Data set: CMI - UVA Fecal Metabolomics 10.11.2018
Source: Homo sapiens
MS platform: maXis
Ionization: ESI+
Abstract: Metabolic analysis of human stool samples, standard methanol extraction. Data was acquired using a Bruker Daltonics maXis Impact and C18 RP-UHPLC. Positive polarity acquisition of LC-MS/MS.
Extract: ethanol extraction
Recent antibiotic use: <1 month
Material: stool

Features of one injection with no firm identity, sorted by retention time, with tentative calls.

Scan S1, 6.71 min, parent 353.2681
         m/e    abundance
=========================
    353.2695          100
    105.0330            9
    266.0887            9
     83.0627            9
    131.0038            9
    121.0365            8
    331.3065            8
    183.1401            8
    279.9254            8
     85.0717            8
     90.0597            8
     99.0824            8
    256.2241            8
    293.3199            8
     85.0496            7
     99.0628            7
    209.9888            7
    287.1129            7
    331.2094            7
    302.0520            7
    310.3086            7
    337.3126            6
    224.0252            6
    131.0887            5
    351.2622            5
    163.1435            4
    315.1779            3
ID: Ion formula C19H38NaO4+; adduct and structure open. This ion alone may not settle the call.

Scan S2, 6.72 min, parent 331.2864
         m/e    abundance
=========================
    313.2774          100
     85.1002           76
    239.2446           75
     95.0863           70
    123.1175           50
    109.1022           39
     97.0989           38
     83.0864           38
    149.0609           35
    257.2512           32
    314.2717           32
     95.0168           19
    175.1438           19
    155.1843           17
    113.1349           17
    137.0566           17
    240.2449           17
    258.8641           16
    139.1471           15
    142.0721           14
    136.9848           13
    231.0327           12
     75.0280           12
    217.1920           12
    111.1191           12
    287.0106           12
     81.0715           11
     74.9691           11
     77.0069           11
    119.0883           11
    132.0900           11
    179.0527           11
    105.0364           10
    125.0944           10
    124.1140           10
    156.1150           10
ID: Ion formula C19H39O4+; adduct and structure open.

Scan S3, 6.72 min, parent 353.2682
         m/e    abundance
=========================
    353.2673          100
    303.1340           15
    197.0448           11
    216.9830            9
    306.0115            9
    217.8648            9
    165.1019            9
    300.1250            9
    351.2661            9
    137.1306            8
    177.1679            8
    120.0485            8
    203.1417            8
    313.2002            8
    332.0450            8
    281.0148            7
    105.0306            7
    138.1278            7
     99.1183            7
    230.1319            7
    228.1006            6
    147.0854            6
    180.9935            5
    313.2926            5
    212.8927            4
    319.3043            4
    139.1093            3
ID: Ion formula C19H38NaO4+; adduct and structure open. This ion alone may not settle the call.

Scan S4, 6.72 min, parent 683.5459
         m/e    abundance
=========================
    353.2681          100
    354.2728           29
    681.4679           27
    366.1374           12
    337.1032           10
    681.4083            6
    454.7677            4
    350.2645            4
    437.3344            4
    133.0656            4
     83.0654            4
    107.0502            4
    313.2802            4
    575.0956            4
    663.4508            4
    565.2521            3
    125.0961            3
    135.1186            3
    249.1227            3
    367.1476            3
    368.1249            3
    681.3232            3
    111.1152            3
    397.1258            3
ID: Ion formula C38H76NaO8+; adduct and structure open. A better scan would help confirm this.
Peak formulas, by exact mass: m/z 353.2681 C19H38NaO4+

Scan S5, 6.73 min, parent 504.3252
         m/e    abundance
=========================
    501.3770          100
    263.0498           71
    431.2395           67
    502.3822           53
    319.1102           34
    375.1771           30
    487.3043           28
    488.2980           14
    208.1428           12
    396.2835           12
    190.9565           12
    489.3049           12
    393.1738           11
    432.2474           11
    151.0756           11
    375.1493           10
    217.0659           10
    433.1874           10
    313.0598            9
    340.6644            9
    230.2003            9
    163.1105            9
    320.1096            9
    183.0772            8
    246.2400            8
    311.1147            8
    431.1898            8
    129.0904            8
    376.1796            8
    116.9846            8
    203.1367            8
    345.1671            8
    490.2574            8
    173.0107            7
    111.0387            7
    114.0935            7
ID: Tentative composition C29H47NO4P+. Some main peaks are unassigned, so the spectrum may be mixed.

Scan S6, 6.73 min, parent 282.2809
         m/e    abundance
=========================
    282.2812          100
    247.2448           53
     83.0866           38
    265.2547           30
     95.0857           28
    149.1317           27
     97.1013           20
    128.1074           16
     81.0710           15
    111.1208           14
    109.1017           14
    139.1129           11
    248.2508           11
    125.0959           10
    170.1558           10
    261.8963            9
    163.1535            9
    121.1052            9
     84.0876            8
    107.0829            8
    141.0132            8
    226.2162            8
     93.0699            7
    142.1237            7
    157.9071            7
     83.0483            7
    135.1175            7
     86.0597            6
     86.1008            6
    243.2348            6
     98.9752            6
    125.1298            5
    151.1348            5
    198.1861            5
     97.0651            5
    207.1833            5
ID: Ion formula C18H36NO+; adduct and structure open.
Peak formulas, by exact mass: m/z 81.0710 C6H9+; m/z 83.0866 C6H11+; m/z 86.0597 C4H8NO+; m/z 93.0699 C7H9+; m/z 95.0857 C7H11+; m/z 97.0651 C6H9O+; m/z 97.1013 C7H13+; m/z 109.1017 C8H13+; m/z 125.0959 C8H13O+; m/z 128.1074 C7H14NO+; m/z 135.1175 C10H15+; m/z 139.1129 C9H15O+; m/z 142.1237 C8H16NO+; m/z 170.1558 C10H20NO+; m/z 198.1861 C12H24NO+ (C6H12 lost); m/z 265.2547 C18H33O+ (NH3 lost); m/z 282.2812 C18H36NO+ precursor

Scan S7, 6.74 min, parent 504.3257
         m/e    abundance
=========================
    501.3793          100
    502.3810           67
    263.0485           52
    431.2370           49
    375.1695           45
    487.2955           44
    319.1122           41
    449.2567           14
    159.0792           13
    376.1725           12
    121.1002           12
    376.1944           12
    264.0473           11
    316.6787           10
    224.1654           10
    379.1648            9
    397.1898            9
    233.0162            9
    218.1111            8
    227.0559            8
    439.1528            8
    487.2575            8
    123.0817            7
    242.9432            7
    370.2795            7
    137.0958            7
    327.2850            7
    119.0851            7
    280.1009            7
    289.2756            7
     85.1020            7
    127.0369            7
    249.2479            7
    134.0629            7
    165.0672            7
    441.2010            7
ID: Tentative composition C29H47NO4P+.

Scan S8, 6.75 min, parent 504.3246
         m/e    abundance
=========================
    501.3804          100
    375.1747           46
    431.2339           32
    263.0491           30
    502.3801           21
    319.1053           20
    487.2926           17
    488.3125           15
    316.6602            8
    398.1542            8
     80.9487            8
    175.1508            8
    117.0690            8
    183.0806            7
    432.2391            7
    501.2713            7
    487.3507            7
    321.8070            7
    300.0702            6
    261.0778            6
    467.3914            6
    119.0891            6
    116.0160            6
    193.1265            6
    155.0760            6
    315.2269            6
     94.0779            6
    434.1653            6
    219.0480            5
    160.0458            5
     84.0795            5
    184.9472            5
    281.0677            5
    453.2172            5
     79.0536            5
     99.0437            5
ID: Tentative composition C29H47NO4P+. This ion alone may not settle the call. Some main peaks are unassigned, so the spectrum may be mixed.

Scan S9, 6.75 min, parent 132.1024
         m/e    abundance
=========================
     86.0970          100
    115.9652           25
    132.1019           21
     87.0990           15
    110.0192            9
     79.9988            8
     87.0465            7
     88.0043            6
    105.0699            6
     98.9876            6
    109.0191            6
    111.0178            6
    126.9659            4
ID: Likely formula C6H13NO2 ([M+H]+, ion C6H14NO2+). Likely class: Carboxylic acids and derivatives. A better scan would help confirm this.
Peak formulas, by exact mass: m/z 86.0970 C5H12N+ (CH2O2 lost); m/z 132.1019 C6H14NO2+ precursor
Ranked candidates for C6H13NO2 [M+H]+: 47% Leucine, CC(C)CC(N)C(=O)O; 6% Isoleucine, CCC(C)C(N)C(=O)O; 47% something else

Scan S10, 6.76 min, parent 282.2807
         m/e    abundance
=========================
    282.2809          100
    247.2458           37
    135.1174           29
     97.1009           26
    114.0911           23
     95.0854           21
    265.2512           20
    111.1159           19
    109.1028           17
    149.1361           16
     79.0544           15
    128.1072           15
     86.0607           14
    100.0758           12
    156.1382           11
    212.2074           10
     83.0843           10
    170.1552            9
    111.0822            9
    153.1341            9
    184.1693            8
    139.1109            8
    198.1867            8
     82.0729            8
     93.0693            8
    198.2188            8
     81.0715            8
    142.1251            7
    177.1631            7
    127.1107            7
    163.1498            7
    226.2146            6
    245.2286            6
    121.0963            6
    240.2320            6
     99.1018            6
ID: Ion formula C18H36NO+; adduct and structure open. A better scan would help confirm this.

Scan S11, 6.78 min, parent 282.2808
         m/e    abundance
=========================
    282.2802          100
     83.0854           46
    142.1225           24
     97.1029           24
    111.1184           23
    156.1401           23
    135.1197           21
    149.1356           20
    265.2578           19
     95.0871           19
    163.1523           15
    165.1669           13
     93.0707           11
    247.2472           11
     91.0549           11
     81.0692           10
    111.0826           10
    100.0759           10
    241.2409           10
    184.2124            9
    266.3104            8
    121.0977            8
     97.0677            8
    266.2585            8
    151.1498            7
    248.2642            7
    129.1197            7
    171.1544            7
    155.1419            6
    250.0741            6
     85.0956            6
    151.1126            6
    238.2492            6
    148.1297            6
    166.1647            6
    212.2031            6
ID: Ion formula C18H36NO+; adduct and structure open.

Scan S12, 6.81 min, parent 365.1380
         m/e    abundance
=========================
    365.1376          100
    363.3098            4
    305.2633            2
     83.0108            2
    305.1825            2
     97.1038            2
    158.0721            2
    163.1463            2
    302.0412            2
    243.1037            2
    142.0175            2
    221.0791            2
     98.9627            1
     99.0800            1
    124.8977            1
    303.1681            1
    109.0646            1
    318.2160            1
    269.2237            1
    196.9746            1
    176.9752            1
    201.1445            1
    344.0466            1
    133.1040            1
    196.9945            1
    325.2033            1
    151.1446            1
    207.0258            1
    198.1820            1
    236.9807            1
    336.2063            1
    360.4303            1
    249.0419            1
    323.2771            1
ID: Tentative composition C20H22NaO5+. A better scan would help confirm this.

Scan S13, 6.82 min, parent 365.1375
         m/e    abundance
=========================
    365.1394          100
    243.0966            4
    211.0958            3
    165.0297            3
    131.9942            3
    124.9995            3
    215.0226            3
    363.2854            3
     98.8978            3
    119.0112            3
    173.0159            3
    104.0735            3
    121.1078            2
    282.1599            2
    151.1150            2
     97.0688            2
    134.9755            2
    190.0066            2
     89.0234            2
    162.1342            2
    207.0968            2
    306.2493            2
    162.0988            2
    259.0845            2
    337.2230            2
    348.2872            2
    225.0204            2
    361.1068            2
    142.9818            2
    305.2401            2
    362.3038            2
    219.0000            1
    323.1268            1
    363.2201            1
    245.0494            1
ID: Tentative composition C20H22NaO5+. A better scan would help confirm this.

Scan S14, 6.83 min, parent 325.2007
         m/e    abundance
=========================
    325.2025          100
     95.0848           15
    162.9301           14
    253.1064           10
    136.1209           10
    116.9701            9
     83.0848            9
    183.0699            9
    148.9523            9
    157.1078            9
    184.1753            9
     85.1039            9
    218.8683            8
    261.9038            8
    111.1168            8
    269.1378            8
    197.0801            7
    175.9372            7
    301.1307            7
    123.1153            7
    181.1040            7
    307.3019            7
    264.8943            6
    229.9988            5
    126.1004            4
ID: Tentative composition C16H30NaO5+. A better scan would help confirm this.

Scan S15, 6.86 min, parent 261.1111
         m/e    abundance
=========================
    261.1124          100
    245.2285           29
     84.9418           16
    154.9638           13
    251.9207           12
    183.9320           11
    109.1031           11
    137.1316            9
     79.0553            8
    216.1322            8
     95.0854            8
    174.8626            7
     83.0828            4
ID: Tentative composition C13H18NaO4+. A better scan would help confirm this.
